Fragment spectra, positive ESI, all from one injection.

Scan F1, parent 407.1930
182.0814 [100] (C9H12NO3+);
389.1823 [99] (C19H25N4O5+ (H2O lost));
181.0973 [93] (C9H13N2O2+);
208.1082 [85] (C10H14N3O2+ (C9H13NO4 lost));
209.0923 [76] (C10H13N2O3+ (C9H14N2O3 lost));
136.0758 [61] (C8H10NO+);
180.1133 [58] (C9H14N3O+);
165.0548 [43] (C9H9O3+);
83.0605 [39] (C4H7N2+);
84.0445 [16] (C4H6NO+);
279.1335 [16] (C14H19N2O4+ (C5H8N2O2 lost));
226.1186 [12] (C10H16N3O3+ (C9H11NO3 lost));
390.1662 [5] (C19H24N3O6+ (NH3 lost));
129.0660 [4] (C5H9N2O2+);
119.0492 [4] (C8H7O+)
-> Tentatively Gln-Pro-Tyr, NC(=O)CCC(N)C(=O)N1CCCC1C(=O)NC(Cc1ccc(O)cc1)C(=O)O or a related isomer (C19H26N4O6, [M+H]+). Estimated probability 0.68. Elutes at 0.8 min.
Chance of each structure for C19H26N4O6 [M+H]+: Gln-Pro-Tyr, NC(=O)CCC(N)C(=O)N1CCCC1C(=O)NC(Cc1ccc(O)cc1)C(=O)O (68%); other (32%)

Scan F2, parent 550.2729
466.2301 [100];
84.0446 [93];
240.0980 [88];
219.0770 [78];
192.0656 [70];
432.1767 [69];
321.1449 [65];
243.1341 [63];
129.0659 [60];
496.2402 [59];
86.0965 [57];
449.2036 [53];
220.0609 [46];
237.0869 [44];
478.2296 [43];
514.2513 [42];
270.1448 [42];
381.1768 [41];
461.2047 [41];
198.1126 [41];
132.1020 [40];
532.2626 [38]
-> Mass differences fit H2O to 532.2626, 2 H2O to 514.2513, 3 H2O to 496.2402. By mass alone: 86.0965 C5H12N+, 84.0446 C4H6NO+. Often a marker: 86.0965 (leucine or isoleucine immonium), 84.0446 (glutamate or glutamine fragment); isomers are possible. No confident formula. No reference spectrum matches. Elutes at 0.8 min.

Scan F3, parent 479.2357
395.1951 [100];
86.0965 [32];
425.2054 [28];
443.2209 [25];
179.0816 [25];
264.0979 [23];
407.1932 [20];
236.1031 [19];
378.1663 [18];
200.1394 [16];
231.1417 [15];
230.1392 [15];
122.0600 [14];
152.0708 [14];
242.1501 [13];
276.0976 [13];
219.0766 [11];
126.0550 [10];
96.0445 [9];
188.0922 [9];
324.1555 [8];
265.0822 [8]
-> Mass differences fit 3 H2O to 425.2054. By mass alone: 86.0965 C5H12N+. Often a marker: 86.0965 (leucine or isoleucine immonium); isomers are possible. No confident formula. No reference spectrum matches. Elutes at 0.8 min.

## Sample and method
Source: Zea mays
Instrument: Q-Exactive
Study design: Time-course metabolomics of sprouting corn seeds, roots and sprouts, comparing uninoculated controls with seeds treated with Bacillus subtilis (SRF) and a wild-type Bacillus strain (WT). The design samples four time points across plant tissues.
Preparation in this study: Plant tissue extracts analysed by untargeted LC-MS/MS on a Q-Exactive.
Sample metadata: material: seed; time: time point T2; treatment: uninoculated control
Study: Corn Time Laps II
